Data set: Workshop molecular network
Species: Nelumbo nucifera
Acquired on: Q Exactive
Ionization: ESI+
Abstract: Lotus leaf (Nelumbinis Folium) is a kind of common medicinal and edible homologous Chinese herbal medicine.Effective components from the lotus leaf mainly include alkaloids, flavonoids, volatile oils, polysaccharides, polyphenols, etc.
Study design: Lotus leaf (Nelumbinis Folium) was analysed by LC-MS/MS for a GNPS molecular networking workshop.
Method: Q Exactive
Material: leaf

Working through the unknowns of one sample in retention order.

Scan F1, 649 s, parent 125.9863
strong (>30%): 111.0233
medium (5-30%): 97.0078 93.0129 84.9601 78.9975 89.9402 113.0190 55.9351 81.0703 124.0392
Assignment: Reads as calcium adduct ion (CaC3H4NO2+).

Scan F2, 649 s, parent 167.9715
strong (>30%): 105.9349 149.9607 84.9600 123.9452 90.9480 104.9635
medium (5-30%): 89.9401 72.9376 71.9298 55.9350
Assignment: Likely inorganic or metal-containing ion.

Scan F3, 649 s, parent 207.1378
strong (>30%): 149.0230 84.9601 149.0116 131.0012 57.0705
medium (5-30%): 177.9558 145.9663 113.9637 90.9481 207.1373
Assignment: Best ion formula, uncertain: C13H19O2+. This spectrum alone may not be enough to confirm it. Some main peaks are unassigned, so the spectrum may be mixed.

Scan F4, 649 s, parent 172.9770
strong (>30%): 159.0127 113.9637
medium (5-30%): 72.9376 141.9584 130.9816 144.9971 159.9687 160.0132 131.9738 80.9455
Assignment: Likely inorganic or metal-containing ion.

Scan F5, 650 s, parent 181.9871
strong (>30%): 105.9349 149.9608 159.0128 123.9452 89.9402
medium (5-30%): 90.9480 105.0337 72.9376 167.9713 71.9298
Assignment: Likely inorganic or metal-containing ion.

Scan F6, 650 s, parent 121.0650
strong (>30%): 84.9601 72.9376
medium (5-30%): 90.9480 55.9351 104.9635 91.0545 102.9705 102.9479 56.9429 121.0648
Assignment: Best ion formula, uncertain: C8H9O+. This spectrum alone may not be enough to confirm it. Some main peaks are unassigned, so the spectrum may be mixed.

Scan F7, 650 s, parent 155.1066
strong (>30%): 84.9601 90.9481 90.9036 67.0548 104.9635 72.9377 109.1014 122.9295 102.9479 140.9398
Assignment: Ion C9H15O2+, likely [M+H]+ of C9H14O2; structure open. Some main peaks are unassigned, so the spectrum may be mixed.

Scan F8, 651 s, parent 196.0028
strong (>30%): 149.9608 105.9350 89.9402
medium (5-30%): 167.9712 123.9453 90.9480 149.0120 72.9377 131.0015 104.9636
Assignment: Likely inorganic or metal-containing ion.

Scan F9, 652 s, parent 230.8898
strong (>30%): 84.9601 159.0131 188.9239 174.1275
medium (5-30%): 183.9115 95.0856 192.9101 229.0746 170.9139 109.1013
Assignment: Unassigned.

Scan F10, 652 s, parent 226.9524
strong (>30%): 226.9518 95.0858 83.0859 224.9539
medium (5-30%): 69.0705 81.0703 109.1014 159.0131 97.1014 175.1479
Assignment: Unassigned.

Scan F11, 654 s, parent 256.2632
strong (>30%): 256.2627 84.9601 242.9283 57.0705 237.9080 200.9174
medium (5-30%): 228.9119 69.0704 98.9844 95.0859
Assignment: Best ion formula, uncertain: C16H34NO+. Some main peaks are unassigned, so the spectrum may be mixed.

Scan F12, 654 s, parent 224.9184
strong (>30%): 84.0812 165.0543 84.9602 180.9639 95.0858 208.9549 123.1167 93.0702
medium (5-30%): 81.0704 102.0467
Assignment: Unassigned.

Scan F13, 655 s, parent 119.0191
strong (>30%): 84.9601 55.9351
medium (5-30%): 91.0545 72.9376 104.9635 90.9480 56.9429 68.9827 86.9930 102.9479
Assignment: Likely inorganic or metal-containing ion.

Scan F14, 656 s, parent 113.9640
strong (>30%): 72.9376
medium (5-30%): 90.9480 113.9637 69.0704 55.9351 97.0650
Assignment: Reads as iron adduct ion (FeC2H4NO+).

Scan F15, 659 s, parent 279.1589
strong (>30%): 149.0231 [C8H5O3+]
medium (5-30%): 57.0706 [C4H9+] 226.8932 208.8826 248.8994 84.9601 150.0264 220.9048
weak (<5%): 238.9510 236.8772
Assignment: Ion C16H23O4+, likely [M+H]+ of C16H22O4; structure open. Likely class: Benzene and substituted derivatives.
Structure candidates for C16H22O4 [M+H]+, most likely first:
Octyl hydrogen phthalate, CCCCCCCCOC(=O)c1ccccc1C(=O)O, p=0.16
Diisobutyl phthalate, CC(C)COC(=O)c1ccccc1C(=O)OCC(C)C, p=0.09
MEHP, CCCCC(CC)COC(=O)c1ccccc1C(=O)O, p=0.07
Dibutyl phthalate, CCCCOC(=O)c1ccccc1C(=O)OCCCC, p=0.06
other, p=0.62

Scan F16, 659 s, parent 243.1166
strong (>30%): 243.1164 [C19H15+ (precursor)] 165.0696 [C13H9+ (C6H6 lost)]
medium (5-30%): 102.0917 84.9601 228.0932 [C18H12+•] 166.0731 216.9130 200.9176 229.9279 57.0705
Assignment: Tentatively Triphenylmethanol, OC(c1ccccc1)(c1ccccc1)c1ccccc1 (C19H16O, [M+H-H2O]+).
Structure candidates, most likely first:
Triphenylmethanol, OC(c1ccccc1)(c1ccccc1)c1ccccc1 as [M+H-H2O]+, p=0.56
9-phenyl-9H-fluorene, c1ccc(C2c3ccccc3-c3ccccc32)cc1 as [M+H]+, p=0.03
other, p=0.41

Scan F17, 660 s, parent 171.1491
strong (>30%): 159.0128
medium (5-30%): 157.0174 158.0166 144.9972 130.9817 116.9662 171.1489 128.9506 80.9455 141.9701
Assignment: Best ion formula, uncertain: C9H19N2O+. This spectrum alone may not be enough to confirm it. Some main peaks are unassigned, so the spectrum may be mixed.

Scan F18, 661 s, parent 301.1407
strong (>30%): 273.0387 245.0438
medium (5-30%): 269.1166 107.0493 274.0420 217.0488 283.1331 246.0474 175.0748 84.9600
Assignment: Composition C16H22NaO4+; not identified further. Another ion of the same compound would help confirm this.

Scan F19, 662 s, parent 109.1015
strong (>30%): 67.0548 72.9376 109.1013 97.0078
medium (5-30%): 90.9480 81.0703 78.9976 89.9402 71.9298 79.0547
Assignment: Best ion formula, uncertain: C8H13+.

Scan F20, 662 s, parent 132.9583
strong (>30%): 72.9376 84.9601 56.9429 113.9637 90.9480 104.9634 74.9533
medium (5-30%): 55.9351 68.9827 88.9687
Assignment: Likely inorganic or metal-containing ion.

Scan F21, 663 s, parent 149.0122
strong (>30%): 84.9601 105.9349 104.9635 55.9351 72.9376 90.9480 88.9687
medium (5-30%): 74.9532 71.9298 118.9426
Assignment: Likely inorganic or metal-containing ion.

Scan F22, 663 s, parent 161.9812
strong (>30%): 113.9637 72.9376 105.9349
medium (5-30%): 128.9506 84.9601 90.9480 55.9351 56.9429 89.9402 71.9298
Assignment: Likely inorganic or metal-containing ion.

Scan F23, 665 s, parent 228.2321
strong (>30%): 228.2316 [C14H30NO+ (precursor)] 95.0858 [C7H11+] 109.1013 [C8H13+] 159.0129 83.0859 [C6H11+] 69.0704 [C5H9+]
medium (5-30%): 81.0703 [C6H9+] 97.1015 [C7H13+] 91.0545 67.0548 [C5H7+]
Assignment: Best ion formula, uncertain: C14H30NO+.

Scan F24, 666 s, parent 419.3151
strong (>30%): 71.0861 [C5H11+] 149.0232 [C8H5O3+] 85.1016 [C6H13+] 57.0706 [C4H9+]
medium (5-30%): 150.0266 271.9090 84.9600 161.1748 374.9776 203.8830
Assignment: Ion C26H43O4+, likely [M+H]+ of C26H42O4; structure open. Likely class: Benzene and substituted derivatives.
Structure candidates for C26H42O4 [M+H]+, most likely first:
Diisononyl phthalate, CC(C)CCCCCCOC(=O)c1ccccc1C(=O)OCCCCCCC(C)C, p=0.30
Bis(3,5,5-trimethylhexyl) phthalate, CC(CCOC(=O)c1ccccc1C(=O)OCCC(C)CC(C)(C)C)CC(C)(C)C, p=0.05
bis(2,4-dimethylheptyl) benzene-1,2-dicarboxylate, CCCC(C)CC(C)COC(=O)c1ccccc1C(=O)OCC(C)CC(C)CCC, p=0.03
other, p=0.62

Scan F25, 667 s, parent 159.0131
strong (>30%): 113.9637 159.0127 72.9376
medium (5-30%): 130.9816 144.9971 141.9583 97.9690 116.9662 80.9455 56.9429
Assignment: Likely inorganic or metal-containing ion.

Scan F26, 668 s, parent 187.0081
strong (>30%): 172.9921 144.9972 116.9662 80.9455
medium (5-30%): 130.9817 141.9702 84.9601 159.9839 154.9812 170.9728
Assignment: Likely inorganic or metal-containing ion.

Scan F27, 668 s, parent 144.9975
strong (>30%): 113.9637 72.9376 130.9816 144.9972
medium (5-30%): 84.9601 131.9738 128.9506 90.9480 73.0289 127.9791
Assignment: Likely inorganic or metal-containing ion.

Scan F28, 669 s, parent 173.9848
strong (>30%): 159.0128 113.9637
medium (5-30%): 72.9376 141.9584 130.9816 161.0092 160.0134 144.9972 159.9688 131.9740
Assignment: Likely inorganic or metal-containing ion.

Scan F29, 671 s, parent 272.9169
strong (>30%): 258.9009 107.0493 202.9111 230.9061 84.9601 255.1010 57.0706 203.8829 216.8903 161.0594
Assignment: Likely inorganic or metal-containing ion.

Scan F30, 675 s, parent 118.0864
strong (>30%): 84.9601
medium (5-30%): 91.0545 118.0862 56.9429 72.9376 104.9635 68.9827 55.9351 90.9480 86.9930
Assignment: Best ion formula, uncertain: C5H12NO2+. This spectrum alone may not be enough to confirm it. Some main peaks are unassigned, so the spectrum may be mixed.

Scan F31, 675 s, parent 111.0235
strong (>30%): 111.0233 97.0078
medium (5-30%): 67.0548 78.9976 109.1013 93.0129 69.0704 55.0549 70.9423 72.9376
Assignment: Losses from the precursor: H2O to 93.0129, CH4O to 78.9976.

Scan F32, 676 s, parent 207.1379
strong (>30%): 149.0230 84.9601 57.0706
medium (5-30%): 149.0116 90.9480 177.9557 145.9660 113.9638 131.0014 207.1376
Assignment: Best ion formula, uncertain: C13H19O2+. This spectrum alone may not be enough to confirm it. Some main peaks are unassigned, so the spectrum may be mixed.

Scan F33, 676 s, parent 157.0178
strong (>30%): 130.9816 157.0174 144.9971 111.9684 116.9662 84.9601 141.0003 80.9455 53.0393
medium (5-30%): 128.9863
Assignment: Likely inorganic or metal-containing ion.

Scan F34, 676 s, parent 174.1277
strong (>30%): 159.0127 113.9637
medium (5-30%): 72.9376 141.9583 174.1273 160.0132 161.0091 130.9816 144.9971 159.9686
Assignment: Best ion formula, uncertain: C12H16N+. This spectrum alone may not be enough to confirm it. Some main peaks are unassigned, so the spectrum may be mixed.
